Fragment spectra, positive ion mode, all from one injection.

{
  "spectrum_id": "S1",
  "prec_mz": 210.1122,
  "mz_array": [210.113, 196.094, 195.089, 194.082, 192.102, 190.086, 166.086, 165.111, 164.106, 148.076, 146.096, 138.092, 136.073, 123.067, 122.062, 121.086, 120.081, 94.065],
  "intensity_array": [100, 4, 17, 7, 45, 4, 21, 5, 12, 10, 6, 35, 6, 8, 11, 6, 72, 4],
  "ann": ["precursor", "", "C10H13NO3+•", "C10H12NO3+ (CH4 lost)", "C11H14NO2+ (H2O lost)", "", "C9H12NO2+ (C2H4O lost)", "", "C10H14NO+ (CH2O2 lost)", "C9H10NO+ (C2H6O2 lost)", "C10H12N+ (CH2O2 + H2O lost)", "C8H12NO+ (C3H4O2 lost)", "", "C7H9NO+•", "", "", "C8H10N+ (C3H6O3 lost)", "C6H8N+ (C5H8O3 lost)"]
}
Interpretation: C11H16NO3+; most likely C11H15NO3 as [M+H]+. No structure assigned. (p = 0.86). RT = 0.4 min.
Structure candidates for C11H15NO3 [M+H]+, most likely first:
- 4-[bis(2-hydroxyethyl)amino]benzaldehyde, O=Cc1ccc(N(CCO)CCO)cc1 14%
- none of these 86%

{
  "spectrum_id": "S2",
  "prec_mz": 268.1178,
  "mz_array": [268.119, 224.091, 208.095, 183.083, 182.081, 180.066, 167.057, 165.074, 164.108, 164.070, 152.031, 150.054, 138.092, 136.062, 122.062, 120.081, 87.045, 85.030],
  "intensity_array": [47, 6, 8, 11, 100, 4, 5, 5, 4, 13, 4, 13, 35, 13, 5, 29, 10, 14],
  "ann": ["precursor", "C11H14NO4+ (C2H4O lost)", "", "", "C9H12NO3+ (C4H6O2 lost)", "C9H10NO3+ (C4H8O2 lost)", "", "", "", "C9H10NO2+ (C4H8O3 lost)", "", "C8H8NO2+ (C5H10O3 lost)", "C8H12NO+ (C5H6O4 lost)", "", "", "C8H10N+ (C5H8O5 lost)", "C4H7O2+ (C9H11NO3 lost)", ""]
}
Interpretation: C13H18NO5+; most likely C13H17NO5 as [M+H]+. No structure assigned. (p = 0.72). RT = 0.4 min

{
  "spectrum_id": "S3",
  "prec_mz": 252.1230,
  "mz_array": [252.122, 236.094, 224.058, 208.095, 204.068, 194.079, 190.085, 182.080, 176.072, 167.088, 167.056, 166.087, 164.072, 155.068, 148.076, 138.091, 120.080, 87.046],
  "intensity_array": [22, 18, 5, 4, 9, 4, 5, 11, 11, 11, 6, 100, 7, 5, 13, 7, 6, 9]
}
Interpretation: Small ions: 166.087 C9H12NO2+, 138.091 C8H12NO+. Formula candidates: C13H18NO4+ 0.28. RT = 0.5 min

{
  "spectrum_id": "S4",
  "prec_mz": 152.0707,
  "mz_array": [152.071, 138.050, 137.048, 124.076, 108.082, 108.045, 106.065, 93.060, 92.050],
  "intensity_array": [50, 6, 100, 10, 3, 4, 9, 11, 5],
  "ann": ["precursor", "", "", "C7H10NO+ (CO lost)", "", "C6H6NO+ (C2H4O lost)", "C7H8N+ (CH2O2 lost)", "", "C6H6N+ (C2H4O2 lost)"]
}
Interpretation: [M+H]+ of C8H9NO2; best candidate, uncertain: 4-(Methylamino)benzoic acid, CNc1ccc(C(=O)O)cc1. (p = 0.55). RT = 0.5 min.
Structure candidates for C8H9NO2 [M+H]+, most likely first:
- 4-(Methylamino)benzoic acid, CNc1ccc(C(=O)O)cc1 55%
- 3-(methylamino)benzoic acid, CNc1cccc(C(=O)O)c1 9%
- 2-ethylisonicotinic acid, CCc1cc(C(=O)O)ccn1 9%
- none of these 27%

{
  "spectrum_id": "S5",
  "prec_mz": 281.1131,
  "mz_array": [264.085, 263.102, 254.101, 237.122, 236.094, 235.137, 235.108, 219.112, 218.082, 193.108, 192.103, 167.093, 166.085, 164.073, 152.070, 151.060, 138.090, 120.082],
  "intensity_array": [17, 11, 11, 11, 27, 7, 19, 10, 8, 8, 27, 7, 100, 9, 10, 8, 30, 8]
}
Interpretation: Best ion formula, uncertain: C13H17N2O5+. The call may need more than this one scan. RT = 0.5 min

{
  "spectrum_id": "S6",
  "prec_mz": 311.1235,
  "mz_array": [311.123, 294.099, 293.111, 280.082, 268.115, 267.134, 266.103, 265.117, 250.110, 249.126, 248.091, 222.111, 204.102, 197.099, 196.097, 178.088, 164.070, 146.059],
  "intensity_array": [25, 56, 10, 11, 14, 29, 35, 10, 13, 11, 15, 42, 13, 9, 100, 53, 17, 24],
  "ann": ["precursor", "", "", "C13H14NO6+ (CH5N lost)", "", "C13H19N2O4+ (CO2 lost)", "C13H16NO5+ (CH3NO lost)", "", "", "", "C13H14NO4+ (CH5NO2 lost)", "", "C12H14NO2+ (C2H5NO4 lost)", "", "C10H14NO3+ (C4H5NO3 lost)", "", "C9H10NO2+ (C5H9NO4 lost)", "C9H8NO+ (C5H11NO5 lost)"]
}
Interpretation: Best ion formula, uncertain: C14H19N2O6+. The call may need more than this one scan. (p = 0.62). RT = 0.5 min

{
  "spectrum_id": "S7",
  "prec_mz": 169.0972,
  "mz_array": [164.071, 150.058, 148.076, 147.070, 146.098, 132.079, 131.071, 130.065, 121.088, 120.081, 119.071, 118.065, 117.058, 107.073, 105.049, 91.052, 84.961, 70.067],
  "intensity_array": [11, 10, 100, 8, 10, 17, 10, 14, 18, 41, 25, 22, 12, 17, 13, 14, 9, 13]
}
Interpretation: Best ion formula, uncertain: C8H13N2O2+. Some main peaks are unassigned, so the spectrum may be mixed. RT = 0.7 min

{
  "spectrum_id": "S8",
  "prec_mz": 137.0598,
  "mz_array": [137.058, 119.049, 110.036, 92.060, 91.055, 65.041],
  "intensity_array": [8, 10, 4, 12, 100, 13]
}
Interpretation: Best ion formula, uncertain: C8H9O2+. The call may need more than this one scan. RT = 0.7 min

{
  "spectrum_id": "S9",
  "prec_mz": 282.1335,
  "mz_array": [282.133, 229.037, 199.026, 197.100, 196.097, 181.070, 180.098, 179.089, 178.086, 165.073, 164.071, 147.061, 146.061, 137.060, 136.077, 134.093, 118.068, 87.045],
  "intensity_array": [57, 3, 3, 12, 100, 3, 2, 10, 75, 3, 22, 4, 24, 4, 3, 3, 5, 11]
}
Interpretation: Formula candidates: C14H20NO5+ 0.75. Assuming C14H20NO5+: fragment formulas: 196.097 C10H14NO3+, 178.086 C10H12NO2+, 164.071 C9H10NO2+. RT = 0.7 min

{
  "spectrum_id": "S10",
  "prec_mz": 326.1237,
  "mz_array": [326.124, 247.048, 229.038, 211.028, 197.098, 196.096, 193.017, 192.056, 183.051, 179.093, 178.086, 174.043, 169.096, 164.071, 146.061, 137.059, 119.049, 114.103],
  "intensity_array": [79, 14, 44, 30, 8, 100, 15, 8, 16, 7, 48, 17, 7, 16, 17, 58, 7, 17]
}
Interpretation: Mass differences fit C6H10O5 to 164.071, C6H12O6 to 146.061. Small ions: 114.103 C5H12N3+. RT = 0.8 min

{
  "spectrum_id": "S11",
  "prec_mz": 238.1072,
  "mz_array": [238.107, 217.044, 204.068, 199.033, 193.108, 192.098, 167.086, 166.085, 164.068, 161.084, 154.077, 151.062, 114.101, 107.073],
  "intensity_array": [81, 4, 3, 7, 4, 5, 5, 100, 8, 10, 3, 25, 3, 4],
  "ann": ["precursor", "", "", "", "", "", "", "C9H12NO2+ (C3H4O2 lost)", "", "", "", "C8H9NO2+•", "", ""]
}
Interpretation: Best ion formula, uncertain: C12H16NO4+. Another ion of the same compound would help confirm this. (p = 0.67). RT = 0.8 min

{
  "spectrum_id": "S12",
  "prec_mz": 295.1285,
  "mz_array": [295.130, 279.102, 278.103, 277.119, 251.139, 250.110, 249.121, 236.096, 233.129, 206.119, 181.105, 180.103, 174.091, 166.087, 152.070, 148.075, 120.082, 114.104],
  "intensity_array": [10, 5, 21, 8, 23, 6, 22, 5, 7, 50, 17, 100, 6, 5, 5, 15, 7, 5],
  "ann": ["precursor", "", "C14H16NO5+ (NH3 lost)", "C14H17N2O4+ (H2O lost)", "C13H19N2O3+ (CO2 lost)", "", "", "", "C13H17N2O2+ (CH2O3 lost)", "C12H16NO2+ (C2H3NO3 lost)", "", "C10H14NO2+ (C4H5NO3 lost)", "C11H12NO+ (C3H7NO4 lost)", "C9H12NO2+ (C5H7NO3 lost)", "", "C9H10NO+ (C5H9NO4 lost)", "C8H10N+ (C6H9NO5 lost)", ""]
}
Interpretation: C14H19N2O5+; most likely C14H18N2O5 as [M+H]+. No structure assigned. (p = 0.75). RT = 0.9 min.
Structure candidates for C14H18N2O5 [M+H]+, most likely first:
- Aspartame, COC(=O)C(Cc1ccccc1)NC(=O)C(N)CC(=O)O 10%
- none of these 90%

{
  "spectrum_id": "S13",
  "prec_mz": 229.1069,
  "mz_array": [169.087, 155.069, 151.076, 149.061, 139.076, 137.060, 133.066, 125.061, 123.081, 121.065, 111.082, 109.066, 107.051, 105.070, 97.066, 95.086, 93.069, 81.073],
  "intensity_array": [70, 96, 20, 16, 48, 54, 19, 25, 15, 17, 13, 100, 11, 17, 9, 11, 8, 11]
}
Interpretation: Best ion formula, uncertain: C11H17O5+. The call may need more than this one scan. RT = 0.9 min

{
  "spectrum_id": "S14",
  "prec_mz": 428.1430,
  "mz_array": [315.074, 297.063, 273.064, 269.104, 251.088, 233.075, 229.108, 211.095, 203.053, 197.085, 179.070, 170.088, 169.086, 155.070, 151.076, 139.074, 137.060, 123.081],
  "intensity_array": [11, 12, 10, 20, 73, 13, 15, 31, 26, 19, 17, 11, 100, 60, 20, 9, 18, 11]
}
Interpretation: Small ions: 155.070 C8H11O3+. RT = 1.0 min

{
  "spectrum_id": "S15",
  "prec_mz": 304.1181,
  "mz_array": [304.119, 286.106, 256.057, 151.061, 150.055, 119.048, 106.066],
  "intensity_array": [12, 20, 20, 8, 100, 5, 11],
  "ann": ["precursor", "", "", "", "C8H8NO2+ (C8H10O3 lost)", "", ""]
}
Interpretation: Best ion formula, uncertain: C16H18NO5+. (p = 0.66). RT = 1.1 min

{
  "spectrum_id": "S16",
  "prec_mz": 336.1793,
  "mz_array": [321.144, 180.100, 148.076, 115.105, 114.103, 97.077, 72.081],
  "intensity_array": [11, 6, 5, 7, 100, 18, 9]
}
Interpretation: Small ions: 114.103 C5H12N3+, 72.081 C4H10N+. RT = 1.3 min

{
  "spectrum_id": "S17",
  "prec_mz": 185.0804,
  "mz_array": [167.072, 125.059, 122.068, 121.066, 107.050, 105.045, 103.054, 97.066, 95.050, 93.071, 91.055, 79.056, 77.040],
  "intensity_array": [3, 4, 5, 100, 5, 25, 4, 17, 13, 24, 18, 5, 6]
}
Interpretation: Best ion formula, uncertain: C9H13O4+. The call may need more than this one scan. RT = 2.5 min

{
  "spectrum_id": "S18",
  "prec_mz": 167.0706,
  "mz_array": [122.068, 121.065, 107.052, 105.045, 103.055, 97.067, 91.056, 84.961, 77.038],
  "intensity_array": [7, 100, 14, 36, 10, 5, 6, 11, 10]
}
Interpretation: Mass differences fit CH2O2 to 121.065. Small ions: 121.065 C8H9O+, 105.045 C6H5N2+, 77.038 C6H5+. RT = 2.5 min

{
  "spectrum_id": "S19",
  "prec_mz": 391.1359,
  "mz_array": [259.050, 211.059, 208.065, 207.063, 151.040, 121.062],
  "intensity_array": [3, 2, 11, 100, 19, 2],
  "ann": ["", "", "", "C9H12NaO4+ (C9H12O4 lost)", "C8H7O3+", ""]
}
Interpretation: Best ion formula, uncertain: C18H24NaO8+. (p = 0.74). RT = 2.5 min

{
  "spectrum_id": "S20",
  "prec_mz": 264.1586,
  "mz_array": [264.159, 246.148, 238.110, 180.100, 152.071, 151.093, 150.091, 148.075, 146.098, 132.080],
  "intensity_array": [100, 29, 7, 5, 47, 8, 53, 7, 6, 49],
  "ann": ["precursor", "C15H20NO2+ (H2O lost)", "", "", "C8H10NO2+ (C7H12O lost)", "", "C9H12NO+ (C6H10O2 lost)", "C9H10NO+ (C6H12O2 lost)", "", ""]
}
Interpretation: Best ion formula, uncertain: C15H22NO3+. (p = 0.68). RT = 2.9 min

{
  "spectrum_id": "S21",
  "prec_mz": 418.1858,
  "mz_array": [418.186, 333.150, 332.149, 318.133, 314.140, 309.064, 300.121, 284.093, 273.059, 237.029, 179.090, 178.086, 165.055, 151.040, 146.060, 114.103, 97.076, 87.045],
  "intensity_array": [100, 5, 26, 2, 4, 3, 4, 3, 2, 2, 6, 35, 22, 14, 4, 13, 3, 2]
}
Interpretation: Small ions: 114.103 C5H12N3+, 97.076 C5H9N2+. RT = 3.0 min

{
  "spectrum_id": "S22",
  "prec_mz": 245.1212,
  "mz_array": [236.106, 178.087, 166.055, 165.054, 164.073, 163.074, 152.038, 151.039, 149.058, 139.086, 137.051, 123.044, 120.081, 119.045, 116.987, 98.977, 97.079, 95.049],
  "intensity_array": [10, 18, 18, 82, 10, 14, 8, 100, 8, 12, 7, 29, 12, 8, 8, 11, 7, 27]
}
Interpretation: Small ions: 95.049 C6H7O+. RT = 3.1 min

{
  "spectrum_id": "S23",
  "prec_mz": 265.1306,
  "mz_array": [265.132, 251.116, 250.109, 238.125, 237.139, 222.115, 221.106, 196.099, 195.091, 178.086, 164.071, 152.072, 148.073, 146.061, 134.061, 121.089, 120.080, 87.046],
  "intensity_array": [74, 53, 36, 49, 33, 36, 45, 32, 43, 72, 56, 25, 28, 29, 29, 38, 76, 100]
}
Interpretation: Unknown. RT = 3.1 min

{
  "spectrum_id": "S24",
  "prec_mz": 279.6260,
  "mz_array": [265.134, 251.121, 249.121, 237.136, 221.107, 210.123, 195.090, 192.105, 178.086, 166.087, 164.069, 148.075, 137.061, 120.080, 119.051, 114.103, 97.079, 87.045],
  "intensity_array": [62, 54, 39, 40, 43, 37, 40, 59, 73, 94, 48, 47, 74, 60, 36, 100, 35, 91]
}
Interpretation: No confident match or formula. RT = 3.1 min

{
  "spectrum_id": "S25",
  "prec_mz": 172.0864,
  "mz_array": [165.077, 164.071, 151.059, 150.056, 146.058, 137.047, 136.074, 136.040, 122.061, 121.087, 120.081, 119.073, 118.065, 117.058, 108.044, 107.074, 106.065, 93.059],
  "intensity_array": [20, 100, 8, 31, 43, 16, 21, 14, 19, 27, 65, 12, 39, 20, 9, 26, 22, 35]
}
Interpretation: Small ions: 118.065 C8H8N+, 106.065 C7H8N+. RT = 3.2 min

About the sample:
Source given for the study: food metagenome
Mass spectrometer: maXis
Study design: A test dataset of diverse food samples (plant, meat, dairy, fish, processed foods) analysed by untargeted LC-MS/MS for a food ontology and metabolomics workshop. Each run is a different food item; no experimental intervention is designed.
Preparation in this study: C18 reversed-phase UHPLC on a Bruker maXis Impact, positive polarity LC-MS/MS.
Material: olive
Setting: food
Method: maXis Impact C18 RP-UHPLC positive mode
Dataset: GFOP CMI workshop test data
Accession: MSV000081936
